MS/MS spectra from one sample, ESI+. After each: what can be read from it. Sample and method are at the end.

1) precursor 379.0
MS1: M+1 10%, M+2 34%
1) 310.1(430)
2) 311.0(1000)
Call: Likely inorganic or metal-containing ion. A better scan would help confirm this. RT 16.1 min. Energy setting: 35.

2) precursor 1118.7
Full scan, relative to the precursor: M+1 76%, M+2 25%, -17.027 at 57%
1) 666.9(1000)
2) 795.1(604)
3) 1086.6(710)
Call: Tentative composition C60H96N9O11+. Another ion of the same compound would help confirm this. RT 16.1 min. Energy setting: 35.

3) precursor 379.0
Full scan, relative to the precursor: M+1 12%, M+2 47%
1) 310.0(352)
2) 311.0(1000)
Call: Likely inorganic or metal-containing ion. A better scan would help confirm this. RT 16.0 min. Energy setting: 35.

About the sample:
Study organism: Brassica oleracea var. capitata
Mass spectrometer: LTQ-FT (Thermo Fisher Scientific)
Run details: cultivar: Kinkei201gou; tissue: leaf; organism: Brassica oleracea var. capitata
Title: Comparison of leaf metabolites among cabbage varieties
